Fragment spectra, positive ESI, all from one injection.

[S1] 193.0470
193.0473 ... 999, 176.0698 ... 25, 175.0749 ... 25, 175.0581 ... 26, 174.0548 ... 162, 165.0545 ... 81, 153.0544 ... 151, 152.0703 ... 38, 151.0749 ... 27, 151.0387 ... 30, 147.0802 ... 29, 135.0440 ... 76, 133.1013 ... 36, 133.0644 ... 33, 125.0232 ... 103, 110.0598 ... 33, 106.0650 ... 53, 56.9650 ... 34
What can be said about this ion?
The ion is C8H10NaO4+. This ion alone may not settle the call. Retention 81 s.

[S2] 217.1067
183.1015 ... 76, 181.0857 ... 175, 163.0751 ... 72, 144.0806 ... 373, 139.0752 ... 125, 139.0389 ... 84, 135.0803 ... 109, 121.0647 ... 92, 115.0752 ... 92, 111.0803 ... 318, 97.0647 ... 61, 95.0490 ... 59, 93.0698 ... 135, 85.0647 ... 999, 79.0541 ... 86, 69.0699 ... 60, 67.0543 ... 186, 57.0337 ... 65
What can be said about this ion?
Ion C10H17O5+, likely [M+H]+ of C10H16O5; structure open. (p = 0.81). Retention 81 s.
Assigned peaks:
  181.0857 C10H13O3+
  163.0751 C10H11O2+
  139.0752 C8H11O2+
  139.0389 C7H7O3+
  135.0803 C9H11O+
  121.0647 C8H9O+
  115.0752 C6H11O2+
  111.0803 C7H11O+
  97.0647 C6H9O+
  95.0490 C6H7O+
  93.0698 C7H9+
  85.0647 C5H9O+
  79.0541 C6H7+
  69.0699 C5H9+
  67.0543 C5H7+
  57.0337 C3H5O+

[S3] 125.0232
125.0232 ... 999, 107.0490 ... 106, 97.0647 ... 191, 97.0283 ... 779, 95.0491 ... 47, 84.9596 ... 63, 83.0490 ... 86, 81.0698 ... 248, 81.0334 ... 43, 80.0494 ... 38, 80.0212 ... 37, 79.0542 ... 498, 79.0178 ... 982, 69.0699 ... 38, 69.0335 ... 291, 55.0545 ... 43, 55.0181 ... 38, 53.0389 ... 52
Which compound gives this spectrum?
Ion C6H5O3+, likely [M+H]+ of C6H4O3; structure open. (p = 0.76). Retention 82 s.
Chance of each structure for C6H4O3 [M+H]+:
  2,5-Furandicarboxaldehyde, O=Cc1ccc(C=O)o1: 3%
  6-oxopyran-3-carbaldehyde, O=Cc1ccc(=O)oc1: 3%
  2-(5-oxofuran-2-ylidene)acetaldehyde, O=CC=C1C=CC(=O)O1: 3%
  7,8-dioxabicyclo[4.2.0]octa-1,3,5-trien-2-ol, Oc1cccc2ooc12: 3%
  something else: 88%
Assigned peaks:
  125.0232 C6H5O3+ (precursor)
  97.0283 C5H5O2+
  81.0334 C5H5O+
  79.0178 C5H3O+
  69.0335 C4H5O+
  53.0389 C4H5+

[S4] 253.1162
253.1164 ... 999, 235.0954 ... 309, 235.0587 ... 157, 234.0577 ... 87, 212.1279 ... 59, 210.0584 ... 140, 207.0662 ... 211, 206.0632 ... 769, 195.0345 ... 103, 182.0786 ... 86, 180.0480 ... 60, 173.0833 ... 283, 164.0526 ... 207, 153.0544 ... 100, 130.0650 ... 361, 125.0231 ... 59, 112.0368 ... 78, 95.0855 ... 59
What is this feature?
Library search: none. Formula: undetermined. Fragments with one fitting formula: 153.0544 C8H9O3+, 130.0650 C9H8N+, 125.0231 C6H5O3+, 95.0855 C7H11+. Retention 83 s.

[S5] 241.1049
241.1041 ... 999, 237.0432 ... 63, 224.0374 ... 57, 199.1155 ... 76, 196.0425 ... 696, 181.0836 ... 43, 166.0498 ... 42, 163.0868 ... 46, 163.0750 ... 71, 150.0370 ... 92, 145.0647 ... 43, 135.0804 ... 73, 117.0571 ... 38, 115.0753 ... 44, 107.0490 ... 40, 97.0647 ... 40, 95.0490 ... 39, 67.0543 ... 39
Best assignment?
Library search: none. Formula: undetermined. Fragments with one fitting formula: 115.0753 C6H11O2+, 107.0490 C7H7O+, 97.0647 C6H9O+, 95.0490 C6H7O+, 67.0543 C5H7+. Retention 85 s.

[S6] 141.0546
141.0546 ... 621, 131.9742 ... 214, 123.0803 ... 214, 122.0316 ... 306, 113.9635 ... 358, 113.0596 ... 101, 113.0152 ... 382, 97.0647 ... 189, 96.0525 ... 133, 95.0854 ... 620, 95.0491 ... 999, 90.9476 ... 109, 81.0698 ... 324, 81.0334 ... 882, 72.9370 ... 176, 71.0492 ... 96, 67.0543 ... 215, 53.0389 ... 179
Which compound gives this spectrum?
Ion C7H9O3+, likely [M+H]+ of C7H8O3; structure open. (p = 0.75). Retention 85 s.
Chance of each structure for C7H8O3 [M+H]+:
  3-(furan-2-yl)propanoic acid, O=C(O)CCc1ccco1: 11%
  something else: 89%
Assigned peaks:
  141.0546 C7H9O3+ (precursor)
  113.0596 C6H9O2+
  97.0647 C6H9O+
  95.0491 C6H7O+
  81.0334 C5H5O+
  71.0492 C4H7O+
  67.0543 C5H7+
  53.0389 C4H5+

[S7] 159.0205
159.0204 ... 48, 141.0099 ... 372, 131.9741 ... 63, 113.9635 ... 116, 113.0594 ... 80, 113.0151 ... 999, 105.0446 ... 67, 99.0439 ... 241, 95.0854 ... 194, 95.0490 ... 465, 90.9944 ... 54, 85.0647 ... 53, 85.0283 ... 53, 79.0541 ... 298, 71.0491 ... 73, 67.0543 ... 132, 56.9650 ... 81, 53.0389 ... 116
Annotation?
Ion C7H8ClO2+, likely [M+H]+ of C7H7ClO2; structure open. (p = 0.81). Retention 86 s.
Chance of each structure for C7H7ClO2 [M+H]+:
  O=C(O)C=CC=CC=CCl (in silico): 13%
  something else: 87%
Assigned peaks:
  159.0204 C7H8ClO2+ (precursor)
  141.0099 C7H6ClO+
  113.0151 C6H6Cl+
  99.0439 C5H7O2+
  95.0490 C6H7O+
  90.9944 C3H4ClO+
  85.0283 C4H5O2+
  79.0541 C6H7+
  71.0491 C4H7O+
  67.0543 C5H7+
  53.0389 C4H5+

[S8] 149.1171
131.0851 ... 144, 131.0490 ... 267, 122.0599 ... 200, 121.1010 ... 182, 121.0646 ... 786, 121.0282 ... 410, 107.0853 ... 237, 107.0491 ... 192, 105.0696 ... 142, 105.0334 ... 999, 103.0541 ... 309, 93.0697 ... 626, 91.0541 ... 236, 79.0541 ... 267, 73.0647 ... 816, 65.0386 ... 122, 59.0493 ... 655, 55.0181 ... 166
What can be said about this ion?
Ion C7H17O3+, likely [M+H]+ of C7H16O3; structure open. Retention 86 s.

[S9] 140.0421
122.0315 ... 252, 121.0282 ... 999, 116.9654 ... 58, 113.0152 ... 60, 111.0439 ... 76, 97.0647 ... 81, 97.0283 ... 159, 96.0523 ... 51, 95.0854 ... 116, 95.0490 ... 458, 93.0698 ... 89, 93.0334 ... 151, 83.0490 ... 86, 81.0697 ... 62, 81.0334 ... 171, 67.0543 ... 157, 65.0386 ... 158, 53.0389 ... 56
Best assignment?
Ion C7H7O3+, likely [M+H]+ of C7H6O3; structure open. The selected precursor is its M+1 isotope peak. (p = 0.72). Retention 87 s.

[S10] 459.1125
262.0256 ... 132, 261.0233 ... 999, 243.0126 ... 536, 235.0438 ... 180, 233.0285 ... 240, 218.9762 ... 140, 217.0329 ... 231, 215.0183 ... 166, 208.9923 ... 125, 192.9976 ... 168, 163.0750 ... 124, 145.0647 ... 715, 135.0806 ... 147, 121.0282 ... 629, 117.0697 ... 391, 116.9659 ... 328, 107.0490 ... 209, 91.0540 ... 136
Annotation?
Reads as calcium adduct ion (CaC14H26N3O10Na+). (p = 0.61). Retention 87 s.

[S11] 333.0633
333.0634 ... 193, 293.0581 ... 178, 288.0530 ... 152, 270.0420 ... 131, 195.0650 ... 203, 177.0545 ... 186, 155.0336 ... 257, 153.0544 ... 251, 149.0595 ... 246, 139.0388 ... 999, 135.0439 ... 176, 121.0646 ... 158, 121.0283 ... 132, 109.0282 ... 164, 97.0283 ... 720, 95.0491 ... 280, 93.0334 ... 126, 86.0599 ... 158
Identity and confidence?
Reads as calcium adduct ion (CaC15H17O6+). (p = 0.53). Retention 87 s.

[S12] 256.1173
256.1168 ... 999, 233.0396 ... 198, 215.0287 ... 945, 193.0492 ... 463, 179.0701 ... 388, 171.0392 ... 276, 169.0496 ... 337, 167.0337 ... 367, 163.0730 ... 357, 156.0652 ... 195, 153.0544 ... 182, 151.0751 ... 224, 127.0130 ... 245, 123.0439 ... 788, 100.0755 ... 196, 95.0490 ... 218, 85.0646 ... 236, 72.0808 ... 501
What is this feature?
Ion C12H18NO5+, likely [M+H]+ of C12H17NO5; structure open. A better scan would help confirm this. (p = 0.82). Retention 87 s.
Assigned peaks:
  256.1168 C12H18NO5+ (precursor)
  193.0492 C10H9O4+
  179.0701 C10H11O3+
  169.0496 C8H9O4+
  167.0337 C8H7O4+
  156.0652 C7H10NO3+
  153.0544 C8H9O3+
  151.0751 C9H11O2+
  123.0439 C7H7O2+
  100.0755 C5H10NO+
  95.0490 C6H7O+
  85.0646 C5H9O+
  72.0808 C4H10N+

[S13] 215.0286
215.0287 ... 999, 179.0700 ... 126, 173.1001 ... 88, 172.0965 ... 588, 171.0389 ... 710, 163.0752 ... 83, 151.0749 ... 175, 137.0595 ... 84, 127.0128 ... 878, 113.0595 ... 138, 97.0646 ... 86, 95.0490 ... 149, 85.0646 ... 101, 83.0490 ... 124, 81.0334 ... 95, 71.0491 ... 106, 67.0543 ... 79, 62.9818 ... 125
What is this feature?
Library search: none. Formula: undetermined. Precursor loses CO2 to 171.0389. Retention 88 s.

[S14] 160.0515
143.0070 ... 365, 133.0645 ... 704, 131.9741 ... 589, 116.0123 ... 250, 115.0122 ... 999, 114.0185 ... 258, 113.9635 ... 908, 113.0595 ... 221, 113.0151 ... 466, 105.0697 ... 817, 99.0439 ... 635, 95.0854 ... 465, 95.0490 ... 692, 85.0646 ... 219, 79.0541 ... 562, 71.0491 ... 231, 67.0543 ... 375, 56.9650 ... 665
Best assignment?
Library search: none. Formula: undetermined. Fragments with one fitting formula: 95.0854 C7H11+, 95.0490 C6H7O+, 85.0646 C5H9O+, 79.0541 C6H7+, 71.0491 C4H7O+, 67.0543 C5H7+. Retention 88 s.

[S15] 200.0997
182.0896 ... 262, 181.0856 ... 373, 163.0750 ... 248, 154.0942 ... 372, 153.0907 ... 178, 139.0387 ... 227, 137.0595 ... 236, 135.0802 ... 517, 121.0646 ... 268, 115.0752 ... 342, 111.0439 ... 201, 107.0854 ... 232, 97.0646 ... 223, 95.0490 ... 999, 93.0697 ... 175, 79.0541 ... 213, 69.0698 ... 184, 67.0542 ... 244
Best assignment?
Ion C10H15O4+, likely [M+H]+ of C10H14O4; structure open. The selected precursor is its M+1 isotope peak. (p = 0.88). Retention 88 s.

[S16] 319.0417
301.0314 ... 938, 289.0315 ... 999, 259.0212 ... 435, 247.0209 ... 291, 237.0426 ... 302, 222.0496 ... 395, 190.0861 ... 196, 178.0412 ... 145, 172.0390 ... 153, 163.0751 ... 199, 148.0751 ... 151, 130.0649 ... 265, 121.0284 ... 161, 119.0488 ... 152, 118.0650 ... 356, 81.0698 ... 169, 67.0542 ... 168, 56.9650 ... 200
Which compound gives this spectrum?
Ion C13H12NaO8+, likely [M+Na]+ of C13H12O8; structure open. (p = 0.76). Retention 89 s.
Assigned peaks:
  301.0314 C13H10NaO7+
  289.0315 C12H10NaO7+
  259.0212 C11H8NaO6+
  247.0209 C10H8NaO6+
  163.0751 C10H11O2+
  121.0284 C7H5O2+
  119.0488 C8H7O+
  81.0698 C6H9+
  67.0542 C5H7+

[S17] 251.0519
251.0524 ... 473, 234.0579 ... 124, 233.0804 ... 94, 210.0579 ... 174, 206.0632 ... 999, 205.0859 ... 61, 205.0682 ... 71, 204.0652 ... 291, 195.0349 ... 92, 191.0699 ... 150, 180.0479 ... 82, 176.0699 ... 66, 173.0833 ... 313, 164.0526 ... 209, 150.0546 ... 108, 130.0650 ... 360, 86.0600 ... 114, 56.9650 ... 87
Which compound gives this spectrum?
Ion formula probably C10H12NaO6+. This ion alone may not settle the call. Some main peaks are unassigned, so the spectrum may be mixed. Retention 89 s.

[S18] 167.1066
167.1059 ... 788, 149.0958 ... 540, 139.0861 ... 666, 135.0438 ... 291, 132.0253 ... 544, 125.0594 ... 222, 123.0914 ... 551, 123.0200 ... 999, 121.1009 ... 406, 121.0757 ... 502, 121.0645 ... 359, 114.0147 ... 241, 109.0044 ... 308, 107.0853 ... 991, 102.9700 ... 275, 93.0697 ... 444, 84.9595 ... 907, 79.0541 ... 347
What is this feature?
Ion formula probably C10H15O2+. Retention 89 s.

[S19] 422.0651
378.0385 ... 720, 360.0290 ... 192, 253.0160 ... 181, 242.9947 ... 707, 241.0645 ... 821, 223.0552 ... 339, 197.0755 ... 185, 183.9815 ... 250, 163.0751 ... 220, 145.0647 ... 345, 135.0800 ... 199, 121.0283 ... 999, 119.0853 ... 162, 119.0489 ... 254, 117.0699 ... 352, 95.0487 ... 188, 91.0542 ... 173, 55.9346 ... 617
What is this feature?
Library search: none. Ranked ion formulas (unconfirmed): C17H16N3O8S+ (score 0.23, explains 86%). Fragments with one fitting formula: 135.0800 C9H11O+, 119.0853 C9H11+, 117.0699 C9H9+, 95.0487 C6H7O+, 91.0542 C7H7+. Retention 90 s.

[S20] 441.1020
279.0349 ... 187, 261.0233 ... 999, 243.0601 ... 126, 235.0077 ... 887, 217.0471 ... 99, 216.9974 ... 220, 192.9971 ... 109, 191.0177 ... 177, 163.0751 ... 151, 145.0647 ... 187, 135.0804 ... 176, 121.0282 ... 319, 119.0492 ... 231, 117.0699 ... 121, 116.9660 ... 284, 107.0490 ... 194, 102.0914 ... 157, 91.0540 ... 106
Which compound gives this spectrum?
Reads as metal adduct ion. (p = 0.51). Retention 91 s.

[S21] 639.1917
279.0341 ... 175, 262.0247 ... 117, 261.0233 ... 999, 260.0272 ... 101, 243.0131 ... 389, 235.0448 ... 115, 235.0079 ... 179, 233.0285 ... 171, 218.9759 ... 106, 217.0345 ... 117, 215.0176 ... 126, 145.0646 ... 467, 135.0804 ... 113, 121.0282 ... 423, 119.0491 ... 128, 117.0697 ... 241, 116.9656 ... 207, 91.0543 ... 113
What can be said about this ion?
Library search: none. Ranked ion formulas (unconfirmed): C30H31N4O12+ (score 0.09, explains 95%). Fragments with one fitting formula: 135.0804 C9H11O+, 117.0697 C9H9+, 91.0543 C7H7+. Retention 91 s.

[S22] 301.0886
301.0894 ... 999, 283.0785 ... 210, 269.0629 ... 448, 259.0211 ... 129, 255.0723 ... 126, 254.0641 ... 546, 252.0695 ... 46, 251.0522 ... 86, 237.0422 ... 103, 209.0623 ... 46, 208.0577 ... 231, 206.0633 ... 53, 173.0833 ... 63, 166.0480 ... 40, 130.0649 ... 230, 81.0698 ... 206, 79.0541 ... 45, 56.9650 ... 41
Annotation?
Reads as metal adduct ion. (p = 0.53). Retention 92 s.

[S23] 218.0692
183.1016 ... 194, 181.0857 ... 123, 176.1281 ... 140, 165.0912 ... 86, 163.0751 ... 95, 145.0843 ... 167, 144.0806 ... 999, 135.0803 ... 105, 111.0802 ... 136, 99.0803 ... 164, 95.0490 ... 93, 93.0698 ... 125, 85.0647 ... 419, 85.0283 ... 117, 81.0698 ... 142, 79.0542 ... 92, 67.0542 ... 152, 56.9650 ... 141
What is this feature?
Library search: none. Formula: undetermined. Fragments with one fitting formula: 144.0806 C10H10N+, 111.0802 C7H11O+, 99.0803 C6H11O+, 95.0490 C6H7O+, 85.0647 C5H9O+, 85.0283 C4H5O2+, 81.0698 C6H9+, 79.0542 C6H7+, 67.0542 C5H7+. Retention 92 s.

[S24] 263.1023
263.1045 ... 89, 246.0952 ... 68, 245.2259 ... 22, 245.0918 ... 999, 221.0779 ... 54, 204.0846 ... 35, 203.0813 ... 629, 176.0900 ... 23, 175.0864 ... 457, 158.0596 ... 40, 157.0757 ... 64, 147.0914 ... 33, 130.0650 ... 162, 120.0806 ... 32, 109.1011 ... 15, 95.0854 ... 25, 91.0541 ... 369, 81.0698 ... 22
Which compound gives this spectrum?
Tentatively O=C(O)CC1NC(=O)C(Cc2ccccc2)NC1=O or a related isomer (C13H14N2O4, [M+H]+). Class: Carboxylic acids and derivatives. (p = 0.65). Retention 92 s.
Chance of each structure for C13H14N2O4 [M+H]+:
  O=C(O)CC1NC(=O)C(Cc2ccccc2)NC1=O: 65%
  something else: 35%
Assigned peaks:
  263.1045 C13H15N2O4+ (precursor)
  245.0918 C13H13N2O3+
  203.0813 C11H11N2O2+
  175.0864 C10H11N2O+
  158.0596 C10H8NO+
  157.0757 C10H9N2+
  130.0650 C9H8N+
  91.0541 C7H7+

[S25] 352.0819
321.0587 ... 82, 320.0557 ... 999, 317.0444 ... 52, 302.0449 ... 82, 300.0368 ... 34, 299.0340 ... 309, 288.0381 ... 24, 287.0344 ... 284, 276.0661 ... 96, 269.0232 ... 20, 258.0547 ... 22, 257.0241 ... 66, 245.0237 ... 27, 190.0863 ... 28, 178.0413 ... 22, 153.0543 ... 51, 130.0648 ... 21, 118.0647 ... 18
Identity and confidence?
Tentatively CC(=O)Nc1ccc(C(O)C(CO)NC(=O)C(Cl)Cl)cc1 (C13H16Cl2N2O4, [M+NH4]+). A better scan would help confirm this. (p = 0.61). Retention 93 s.
Chance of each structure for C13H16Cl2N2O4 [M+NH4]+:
  CC(=O)Nc1ccc(C(O)C(CO)NC(=O)C(Cl)Cl)cc1: 61%
  something else: 39%
Assigned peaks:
  320.0557 C12H16Cl2N3O3+
  317.0444 C13H15Cl2N2O3+
  302.0449 C12H14Cl2N3O2+
  299.0340 C13H13Cl2N2O2+
  287.0344 C12H13Cl2N2O2+
  276.0661 C11H16Cl2N3O+
  257.0241 C11H11Cl2N2O+
  153.0543 C8H9O3+

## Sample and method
Species: Alternaria
Instrument: Q Exactive
Preparation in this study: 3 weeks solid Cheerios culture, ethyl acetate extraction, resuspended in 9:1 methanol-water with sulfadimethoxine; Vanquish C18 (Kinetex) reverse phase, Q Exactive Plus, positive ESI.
Material: fungal culture extract
Method: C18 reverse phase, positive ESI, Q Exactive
Time: 3 weeks
Extract: ethyl acetate
Project: Chemical and Genetic Fungal Diversity
Tags: LCMS, ALTERNARIA
Repository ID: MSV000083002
